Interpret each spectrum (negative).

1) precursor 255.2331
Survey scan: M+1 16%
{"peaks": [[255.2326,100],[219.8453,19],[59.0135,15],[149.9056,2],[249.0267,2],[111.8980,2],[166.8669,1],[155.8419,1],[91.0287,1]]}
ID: Likely formula C16H32O2 ([M-H]-, ion C16H31O2-). Elutes at 213 s. Energy setting: 35.

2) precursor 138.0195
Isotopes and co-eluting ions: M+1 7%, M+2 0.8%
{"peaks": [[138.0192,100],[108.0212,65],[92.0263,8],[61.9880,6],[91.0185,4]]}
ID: Likely formula C6H5NO3 ([M-H]-, ion C6H4NO3-). Elutes at 213 s. Energy setting: 35.

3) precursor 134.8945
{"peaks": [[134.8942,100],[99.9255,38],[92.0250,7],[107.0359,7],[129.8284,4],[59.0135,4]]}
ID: Not annotated. Elutes at 211 s. Energy setting: 35.

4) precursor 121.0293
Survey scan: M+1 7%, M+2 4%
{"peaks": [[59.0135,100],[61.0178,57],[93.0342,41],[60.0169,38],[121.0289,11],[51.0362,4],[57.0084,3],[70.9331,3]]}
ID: Likely formula C7H6O2 ([M-H]-, ion C7H5O2-). Elutes at 214 s. Energy setting: 35.

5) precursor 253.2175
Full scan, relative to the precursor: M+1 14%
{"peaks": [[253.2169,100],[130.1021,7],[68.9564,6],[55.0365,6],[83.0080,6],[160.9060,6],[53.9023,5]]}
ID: Ion formula probably C16H29O2-. Elutes at 214 s. Energy setting: 35.

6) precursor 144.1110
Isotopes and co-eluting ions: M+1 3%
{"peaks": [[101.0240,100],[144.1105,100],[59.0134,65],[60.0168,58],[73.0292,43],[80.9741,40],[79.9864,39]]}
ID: Ion formula probably C8H15O2-. What was isolated is the M+1 isotope of that ion. Elutes at 215 s. Energy setting: 35.

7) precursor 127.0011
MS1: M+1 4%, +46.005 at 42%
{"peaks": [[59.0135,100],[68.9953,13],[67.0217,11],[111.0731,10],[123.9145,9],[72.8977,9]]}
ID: Ion formula probably C3H2F3O2-. This scan alone may not settle the call. Much of the strong signal is not assigned to this ion. Elutes at 210 s. Energy setting: 35.

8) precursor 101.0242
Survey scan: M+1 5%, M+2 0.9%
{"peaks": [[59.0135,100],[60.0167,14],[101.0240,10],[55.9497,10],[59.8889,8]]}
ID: Composition C4H5O3-; not identified further. This scan alone may not settle the call. Elutes at 215 s. Energy setting: 35.
Assigned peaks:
  m/z 59.0135 C2H3O2-
  m/z 101.0240 C4H5O3- precursor

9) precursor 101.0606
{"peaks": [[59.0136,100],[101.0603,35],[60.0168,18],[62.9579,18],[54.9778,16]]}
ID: Composition C5H9O2-; not identified further. This scan alone may not settle the call. The spectrum may be mixed. Elutes at 212 s. Energy setting: 35.
Assigned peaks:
  m/z 59.0136 C2H3O2-
  m/z 101.0603 C5H9O2- precursor

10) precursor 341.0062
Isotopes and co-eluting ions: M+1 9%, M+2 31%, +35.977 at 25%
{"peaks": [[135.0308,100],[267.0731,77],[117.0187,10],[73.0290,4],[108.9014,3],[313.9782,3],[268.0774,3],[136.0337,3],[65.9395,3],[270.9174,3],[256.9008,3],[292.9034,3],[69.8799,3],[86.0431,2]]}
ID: No confident match or formula. Elutes at 214 s. Energy setting: 35.

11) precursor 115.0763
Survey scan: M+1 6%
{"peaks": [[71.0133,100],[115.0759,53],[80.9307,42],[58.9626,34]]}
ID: Ion formula probably C6H11O2-. Elutes at 214 s. Energy setting: 35.
Assigned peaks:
  m/z 71.0133 C3H3O2-
  m/z 115.0759 C6H11O2- precursor

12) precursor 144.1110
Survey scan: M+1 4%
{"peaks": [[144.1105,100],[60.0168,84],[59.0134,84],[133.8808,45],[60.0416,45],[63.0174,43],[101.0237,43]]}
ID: Composition C8H15O2-; not identified further. What was isolated is the M+1 isotope of that ion. Elutes at 210 s. Energy setting: 35.

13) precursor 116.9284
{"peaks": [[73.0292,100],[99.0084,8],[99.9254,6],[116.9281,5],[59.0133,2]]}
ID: Unknown. The spectrum may be mixed. Elutes at 211 s. Energy setting: 35.

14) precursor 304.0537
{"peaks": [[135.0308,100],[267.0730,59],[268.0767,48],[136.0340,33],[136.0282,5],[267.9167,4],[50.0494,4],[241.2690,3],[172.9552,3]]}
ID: Likely formula C10H13ClN4O5 ([M-H]-, ion C10H12ClN4O5-). What was isolated is the M+1 isotope of that ion. Elutes at 210 s. Energy setting: 35.

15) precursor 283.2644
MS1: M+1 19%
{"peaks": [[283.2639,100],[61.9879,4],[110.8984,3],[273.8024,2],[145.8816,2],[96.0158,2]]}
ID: Ion formula probably C18H35O2-. Elutes at 215 s. Energy setting: 35.

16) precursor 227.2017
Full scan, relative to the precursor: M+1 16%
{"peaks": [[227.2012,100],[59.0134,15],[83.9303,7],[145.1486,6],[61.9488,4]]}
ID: Likely formula C14H28O2 ([M-H]-, ion C14H27O2-). Elutes at 215 s. Energy setting: 35.

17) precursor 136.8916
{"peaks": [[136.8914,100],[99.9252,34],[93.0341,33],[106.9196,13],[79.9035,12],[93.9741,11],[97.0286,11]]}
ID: Reads as inorganic or metal-containing ion. Elutes at 217 s. Energy setting: 35.

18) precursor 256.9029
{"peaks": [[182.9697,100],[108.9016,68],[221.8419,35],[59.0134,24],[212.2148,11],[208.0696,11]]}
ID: Reads as inorganic or metal-containing ion. The spectrum may be mixed. Elutes at 215 s. Energy setting: 35.

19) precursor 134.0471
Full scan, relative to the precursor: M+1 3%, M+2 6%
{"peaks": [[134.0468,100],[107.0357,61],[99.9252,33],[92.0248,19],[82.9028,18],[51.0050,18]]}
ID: Likely formula C5H5N5 ([M-H]-, ion C5H4N5-). Elutes at 215 s. Energy setting: 35.
Assigned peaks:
  m/z 92.0248 C4H2N3-
  m/z 107.0357 C4H3N4-
  m/z 134.0468 C5H4N5- precursor
Structure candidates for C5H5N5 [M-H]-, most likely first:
  Adenine, Nc1nc[nH]c2ncnc1-2 0.32
  none of these 0.68

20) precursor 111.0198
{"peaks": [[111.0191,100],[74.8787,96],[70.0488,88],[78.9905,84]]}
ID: Ion formula probably C4H3N2O2-. May be an in-source fragment. Much of the strong signal is not assigned to this ion. The spectrum may be mixed. Elutes at 210 s. Energy setting: 35.

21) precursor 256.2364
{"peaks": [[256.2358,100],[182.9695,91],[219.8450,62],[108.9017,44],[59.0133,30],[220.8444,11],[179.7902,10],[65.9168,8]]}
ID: Composition C16H31O2-; not identified further. What was isolated is the M+1 isotope of that ion. The spectrum may be mixed. Elutes at 215 s. Energy setting: 35.

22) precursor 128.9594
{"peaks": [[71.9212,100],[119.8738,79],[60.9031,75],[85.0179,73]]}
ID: Reads as inorganic or metal-containing ion. The spectrum may be mixed. Elutes at 212 s. Energy setting: 35.

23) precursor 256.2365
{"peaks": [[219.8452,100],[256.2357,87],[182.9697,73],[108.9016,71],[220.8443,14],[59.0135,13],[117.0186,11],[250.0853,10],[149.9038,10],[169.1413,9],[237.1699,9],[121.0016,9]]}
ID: Reads as inorganic or metal-containing ion. The spectrum may be mixed. Elutes at 210 s. Energy setting: 35.

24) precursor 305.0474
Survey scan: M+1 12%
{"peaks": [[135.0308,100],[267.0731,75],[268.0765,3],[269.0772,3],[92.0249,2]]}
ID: Likely formula C10H13ClN4O5 ([M-H]-, ion C10H12ClN4O5-). What was isolated is the M+2 isotope of that ion. Elutes at 210 s. Energy setting: 35.

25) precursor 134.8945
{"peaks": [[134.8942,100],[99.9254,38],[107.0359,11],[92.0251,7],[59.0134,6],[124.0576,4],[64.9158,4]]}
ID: Not annotated. Elutes at 216 s. Energy setting: 35.

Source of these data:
Organism or sample type: Vibrio cholerae
Mass spectrometer: Thermo Fusion Orbitrap
Material: bacterial cells
Genotype: wild type
Method: hilic neg
Strain: N16961 background
This injection: sample source: Bacterial origin
Study: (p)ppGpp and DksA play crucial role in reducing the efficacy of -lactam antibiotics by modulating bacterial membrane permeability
